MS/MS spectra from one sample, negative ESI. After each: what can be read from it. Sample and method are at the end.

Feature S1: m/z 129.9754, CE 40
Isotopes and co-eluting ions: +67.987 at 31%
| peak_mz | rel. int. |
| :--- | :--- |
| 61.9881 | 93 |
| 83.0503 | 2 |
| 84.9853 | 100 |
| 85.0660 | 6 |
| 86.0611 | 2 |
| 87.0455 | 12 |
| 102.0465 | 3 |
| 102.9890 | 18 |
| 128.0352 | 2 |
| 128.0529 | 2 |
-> Not annotated. tR 382 s.

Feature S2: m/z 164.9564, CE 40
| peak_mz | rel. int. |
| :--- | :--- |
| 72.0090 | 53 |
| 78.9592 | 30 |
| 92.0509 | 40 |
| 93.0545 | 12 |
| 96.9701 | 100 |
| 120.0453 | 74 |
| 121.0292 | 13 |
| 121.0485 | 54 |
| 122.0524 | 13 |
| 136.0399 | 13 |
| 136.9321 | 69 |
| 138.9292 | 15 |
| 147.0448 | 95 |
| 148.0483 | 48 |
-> Unknown. The spectrum may be mixed. tR 374 s.

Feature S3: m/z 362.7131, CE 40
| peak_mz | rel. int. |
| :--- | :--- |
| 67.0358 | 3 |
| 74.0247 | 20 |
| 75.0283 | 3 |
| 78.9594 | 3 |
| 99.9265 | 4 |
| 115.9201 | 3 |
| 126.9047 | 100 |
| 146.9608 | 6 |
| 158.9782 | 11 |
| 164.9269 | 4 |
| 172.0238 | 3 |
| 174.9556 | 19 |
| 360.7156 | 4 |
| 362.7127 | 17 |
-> Reads as inorganic or metal-containing ion. tR 390 s.

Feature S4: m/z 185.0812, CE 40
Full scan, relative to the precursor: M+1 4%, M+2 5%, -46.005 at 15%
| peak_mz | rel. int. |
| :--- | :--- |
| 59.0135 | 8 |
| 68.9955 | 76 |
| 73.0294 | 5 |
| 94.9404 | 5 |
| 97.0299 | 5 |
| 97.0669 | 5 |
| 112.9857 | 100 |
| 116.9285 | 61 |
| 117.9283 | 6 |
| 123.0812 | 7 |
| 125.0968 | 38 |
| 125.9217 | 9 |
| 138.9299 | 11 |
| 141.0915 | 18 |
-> Composition C9H13O4-; not identified further. A better scan would help confirm this. Much of the strong signal is not assigned to this ion. tR 383 s.

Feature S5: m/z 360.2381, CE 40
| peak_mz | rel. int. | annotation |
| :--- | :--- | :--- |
| 61.9881 | 2 |  |
| 74.0247 | 100 | C2H4NO2- |
| 126.9047 | 23 |  |
| 184.1336 | 7 | C10H18NO2- loss of C8H16O4 |
| 360.2376 | 4 | C18H34NO6- (precursor) |
-> Likely formula C18H35NO6 ([M-H]-, ion C18H34NO6-). Likely class: Carboxylic acids and derivatives. The spectrum may be mixed. tR 390 s.
Structure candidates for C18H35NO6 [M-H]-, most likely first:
15% O=C(O)CNC(=O)CCCCCCCC(O)C(O)CCCCCCO (in silico)
4% CCCCCCC(O)CC(O)C(O)CCCCCC(=O)NCC(=O)O (in silico)
81% none of these

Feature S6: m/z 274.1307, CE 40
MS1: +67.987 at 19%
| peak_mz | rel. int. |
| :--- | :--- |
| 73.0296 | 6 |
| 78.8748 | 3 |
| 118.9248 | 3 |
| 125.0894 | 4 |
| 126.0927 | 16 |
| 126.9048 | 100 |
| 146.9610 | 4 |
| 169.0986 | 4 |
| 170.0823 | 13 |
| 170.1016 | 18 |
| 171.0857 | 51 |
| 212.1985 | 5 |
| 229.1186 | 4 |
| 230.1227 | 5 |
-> No annotation. tR 374 s.

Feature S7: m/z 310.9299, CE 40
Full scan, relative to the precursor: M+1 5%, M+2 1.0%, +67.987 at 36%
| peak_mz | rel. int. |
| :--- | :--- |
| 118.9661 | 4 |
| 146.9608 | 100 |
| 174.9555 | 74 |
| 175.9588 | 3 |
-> Reads as inorganic or metal-containing ion. tR 376 s.

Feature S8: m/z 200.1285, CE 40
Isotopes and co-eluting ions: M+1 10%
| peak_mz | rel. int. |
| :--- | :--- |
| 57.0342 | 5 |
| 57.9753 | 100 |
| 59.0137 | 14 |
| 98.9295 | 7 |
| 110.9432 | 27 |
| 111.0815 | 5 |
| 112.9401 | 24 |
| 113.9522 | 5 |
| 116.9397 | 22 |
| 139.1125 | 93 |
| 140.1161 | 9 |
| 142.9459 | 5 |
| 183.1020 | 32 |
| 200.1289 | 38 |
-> Composition C10H18NO3-; not identified further. tR 378 s.

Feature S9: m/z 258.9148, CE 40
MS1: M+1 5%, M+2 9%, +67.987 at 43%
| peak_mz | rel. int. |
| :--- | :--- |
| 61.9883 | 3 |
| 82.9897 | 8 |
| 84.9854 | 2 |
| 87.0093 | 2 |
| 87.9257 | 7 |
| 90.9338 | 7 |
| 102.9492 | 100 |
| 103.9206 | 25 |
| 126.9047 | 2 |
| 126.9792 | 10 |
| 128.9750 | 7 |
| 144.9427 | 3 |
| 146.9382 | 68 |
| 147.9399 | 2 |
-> Reads as inorganic or metal-containing ion. tR 380 s.

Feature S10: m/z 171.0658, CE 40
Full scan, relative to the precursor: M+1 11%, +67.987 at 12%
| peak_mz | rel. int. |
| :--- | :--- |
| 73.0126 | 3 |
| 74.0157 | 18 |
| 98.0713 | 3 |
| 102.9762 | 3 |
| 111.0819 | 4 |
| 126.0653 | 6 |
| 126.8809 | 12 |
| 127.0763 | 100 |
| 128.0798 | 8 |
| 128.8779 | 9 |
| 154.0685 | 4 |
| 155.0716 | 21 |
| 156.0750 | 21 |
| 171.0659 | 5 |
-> Tentative formulas, best first: C8H11O4-, score 0.83. If right, neutral C8H12O4, [M-H]-. Mass differences fit CO2 to 127.0763. tR 372 s.

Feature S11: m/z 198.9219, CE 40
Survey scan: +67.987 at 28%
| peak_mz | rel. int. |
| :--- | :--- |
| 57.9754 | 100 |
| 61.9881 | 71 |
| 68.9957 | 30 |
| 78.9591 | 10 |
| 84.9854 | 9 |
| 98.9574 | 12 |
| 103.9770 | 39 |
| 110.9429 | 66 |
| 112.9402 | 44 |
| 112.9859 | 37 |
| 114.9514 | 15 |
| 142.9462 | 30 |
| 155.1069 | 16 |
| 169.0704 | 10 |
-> Reads as inorganic or metal-containing ion. tR 369 s.

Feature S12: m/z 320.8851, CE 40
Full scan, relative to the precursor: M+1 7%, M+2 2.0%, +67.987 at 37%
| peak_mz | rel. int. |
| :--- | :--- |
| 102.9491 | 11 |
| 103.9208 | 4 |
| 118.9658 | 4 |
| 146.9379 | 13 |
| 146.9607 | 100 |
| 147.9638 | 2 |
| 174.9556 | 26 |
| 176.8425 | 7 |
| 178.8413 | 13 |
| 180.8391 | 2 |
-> Reads as inorganic or metal-containing ion. tR 376 s.

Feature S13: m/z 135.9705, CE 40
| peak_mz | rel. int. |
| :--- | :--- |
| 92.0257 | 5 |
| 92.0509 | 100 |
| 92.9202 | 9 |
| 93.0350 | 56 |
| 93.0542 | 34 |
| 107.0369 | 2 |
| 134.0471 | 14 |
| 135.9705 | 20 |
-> Ion formula probably C2H2NO4S-. This spectrum alone may not be enough to confirm it. The spectrum may be mixed. tR 383 s.

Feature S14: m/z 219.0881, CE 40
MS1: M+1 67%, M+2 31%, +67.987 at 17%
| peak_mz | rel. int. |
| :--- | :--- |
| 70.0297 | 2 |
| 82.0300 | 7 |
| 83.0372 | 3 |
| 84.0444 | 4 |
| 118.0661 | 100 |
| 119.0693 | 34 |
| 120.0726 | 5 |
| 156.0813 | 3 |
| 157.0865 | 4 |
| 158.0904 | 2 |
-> Not annotated. tR 370 s.

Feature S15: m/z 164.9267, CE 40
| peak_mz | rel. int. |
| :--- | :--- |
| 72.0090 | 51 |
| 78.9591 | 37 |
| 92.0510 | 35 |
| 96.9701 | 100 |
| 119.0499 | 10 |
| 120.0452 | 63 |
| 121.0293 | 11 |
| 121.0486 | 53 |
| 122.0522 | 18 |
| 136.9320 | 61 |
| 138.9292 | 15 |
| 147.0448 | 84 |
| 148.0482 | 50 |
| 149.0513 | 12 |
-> Mass differences fit CO to 136.9320. The spectrum may be mixed. tR 374 s.

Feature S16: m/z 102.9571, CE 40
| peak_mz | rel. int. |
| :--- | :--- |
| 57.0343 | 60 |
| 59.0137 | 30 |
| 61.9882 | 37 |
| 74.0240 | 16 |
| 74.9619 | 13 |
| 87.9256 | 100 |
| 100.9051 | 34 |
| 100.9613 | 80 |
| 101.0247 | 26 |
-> Unassigned. The spectrum may be mixed. tR 382 s.

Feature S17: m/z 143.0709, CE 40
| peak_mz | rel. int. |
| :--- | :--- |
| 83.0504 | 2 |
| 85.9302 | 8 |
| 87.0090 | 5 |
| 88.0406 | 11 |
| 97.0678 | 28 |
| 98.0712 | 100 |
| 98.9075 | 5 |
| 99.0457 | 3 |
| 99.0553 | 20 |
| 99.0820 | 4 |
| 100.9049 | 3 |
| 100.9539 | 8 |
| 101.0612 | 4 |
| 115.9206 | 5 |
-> Composition C7H11O3-; not identified further. Much of the strong signal is not assigned to this ion. The spectrum may be mixed. tR 382 s.

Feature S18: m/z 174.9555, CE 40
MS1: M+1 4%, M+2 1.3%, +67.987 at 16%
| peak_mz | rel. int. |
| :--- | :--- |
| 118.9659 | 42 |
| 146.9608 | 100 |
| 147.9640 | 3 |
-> Reads as inorganic or metal-containing ion. tR 387 s.

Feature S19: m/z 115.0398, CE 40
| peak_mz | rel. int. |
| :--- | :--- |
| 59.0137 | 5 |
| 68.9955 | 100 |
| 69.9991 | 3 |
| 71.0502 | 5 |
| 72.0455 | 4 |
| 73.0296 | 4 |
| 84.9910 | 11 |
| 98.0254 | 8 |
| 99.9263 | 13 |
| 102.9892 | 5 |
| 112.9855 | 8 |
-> Ion formula probably C5H7O3-. Another ion of the same compound would help confirm this. Much of the strong signal is not assigned to this ion. The spectrum may be mixed. tR 369 s.

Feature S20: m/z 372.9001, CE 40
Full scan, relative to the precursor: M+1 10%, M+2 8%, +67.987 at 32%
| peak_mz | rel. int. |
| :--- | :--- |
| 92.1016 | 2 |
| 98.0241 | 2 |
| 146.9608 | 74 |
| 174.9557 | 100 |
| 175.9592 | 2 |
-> Reads as inorganic or metal-containing ion. tR 377 s.

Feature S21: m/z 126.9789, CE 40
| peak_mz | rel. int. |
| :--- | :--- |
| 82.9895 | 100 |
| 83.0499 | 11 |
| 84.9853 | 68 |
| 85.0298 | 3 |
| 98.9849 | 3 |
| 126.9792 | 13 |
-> Mass differences fit CO2 to 82.9895. The spectrum may be mixed. tR 382 s.

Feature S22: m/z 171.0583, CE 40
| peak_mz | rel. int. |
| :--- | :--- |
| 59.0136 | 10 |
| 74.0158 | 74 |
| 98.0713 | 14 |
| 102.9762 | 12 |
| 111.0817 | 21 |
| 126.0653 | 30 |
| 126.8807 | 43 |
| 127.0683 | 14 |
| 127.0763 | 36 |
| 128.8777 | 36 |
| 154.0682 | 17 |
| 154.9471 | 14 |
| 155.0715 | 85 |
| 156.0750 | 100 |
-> Unknown. The spectrum may be mixed. tR 376 s.

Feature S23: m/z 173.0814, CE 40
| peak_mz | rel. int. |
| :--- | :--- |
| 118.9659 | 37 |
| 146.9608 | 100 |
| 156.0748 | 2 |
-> Ion formula probably C8H13O4-. A better scan would help confirm this. Much of the strong signal is not assigned to this ion. The spectrum may be mixed. tR 388 s.

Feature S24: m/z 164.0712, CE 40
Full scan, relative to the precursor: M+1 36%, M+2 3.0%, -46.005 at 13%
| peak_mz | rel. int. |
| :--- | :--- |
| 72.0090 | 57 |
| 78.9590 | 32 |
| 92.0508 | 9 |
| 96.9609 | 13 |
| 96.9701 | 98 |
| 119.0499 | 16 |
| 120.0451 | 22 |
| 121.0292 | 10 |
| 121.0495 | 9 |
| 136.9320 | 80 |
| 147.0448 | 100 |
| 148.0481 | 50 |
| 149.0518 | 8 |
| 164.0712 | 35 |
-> Mass differences fit NH3 to 147.0448, CH3NO to 119.0499. tR 372 s.

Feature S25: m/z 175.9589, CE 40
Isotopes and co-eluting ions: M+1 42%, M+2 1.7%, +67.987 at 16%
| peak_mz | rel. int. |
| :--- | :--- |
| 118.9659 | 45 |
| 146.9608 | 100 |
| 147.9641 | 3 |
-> Reads as inorganic or metal-containing ion. tR 390 s.

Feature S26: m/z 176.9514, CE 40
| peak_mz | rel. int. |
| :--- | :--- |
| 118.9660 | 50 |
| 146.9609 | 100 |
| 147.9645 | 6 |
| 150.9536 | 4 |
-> Reads as inorganic or metal-containing ion. The spectrum may be mixed. tR 380 s.

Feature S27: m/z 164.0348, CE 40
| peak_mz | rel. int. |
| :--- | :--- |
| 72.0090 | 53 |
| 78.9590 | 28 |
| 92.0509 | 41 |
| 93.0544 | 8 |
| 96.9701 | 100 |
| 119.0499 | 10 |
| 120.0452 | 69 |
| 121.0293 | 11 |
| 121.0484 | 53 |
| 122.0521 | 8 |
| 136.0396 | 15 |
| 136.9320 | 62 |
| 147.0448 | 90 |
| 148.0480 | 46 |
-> Mass differences fit CO2 to 120.0452. The spectrum may be mixed. tR 375 s.

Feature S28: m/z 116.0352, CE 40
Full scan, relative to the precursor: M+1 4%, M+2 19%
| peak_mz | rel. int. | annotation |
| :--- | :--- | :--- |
| 59.0135 | 100 | C2H3O2- loss of C2H3NO |
| 68.9957 | 9 |  |
| 69.9991 | 5 |  |
| 70.0483 | 9 |  |
| 71.0501 | 34 |  |
| 72.0455 | 31 | C3H6NO- loss of CO2 |
| 73.0293 | 68 | C3H5O2- loss of HNCO |
| 74.0249 | 8 | C2H4NO2- loss of C2H2O |
| 86.9942 | 6 |  |
| 87.0453 | 10 |  |
| 98.0253 | 28 | C4H4NO2- loss of H2O |
| 99.9264 | 100 |  |
| 102.9891 | 20 |  |
| 116.0351 | 9 | C4H6NO3- (precursor) |
-> Likely formula C4H7NO3 ([M-H]-, ion C4H6NO3-). tR 386 s.
Structure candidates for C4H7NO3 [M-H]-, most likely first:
30% Succinamic acid, NC(=O)CCC(=O)O
5% 4-hydroxy-5-methyl-1,3-oxazolidin-2-one, CC1OC(=O)NC1O
65% none of these

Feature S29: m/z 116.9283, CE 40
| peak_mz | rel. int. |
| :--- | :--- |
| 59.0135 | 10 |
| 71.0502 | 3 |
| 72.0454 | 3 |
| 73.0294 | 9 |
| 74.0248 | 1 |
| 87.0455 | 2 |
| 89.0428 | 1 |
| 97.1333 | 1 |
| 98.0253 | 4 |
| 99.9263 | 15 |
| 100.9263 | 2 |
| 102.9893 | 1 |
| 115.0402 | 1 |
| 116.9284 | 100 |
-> No annotation. tR 378 s.

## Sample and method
Species: Caenorhabditis elegans
Treatment: heat shock
Method: negative mode
Fraction: 4-4.5 min
This injection: fractionation: fraction 4-4.5 min
Dataset: Heatshock response of C. elegans using IROA (II)
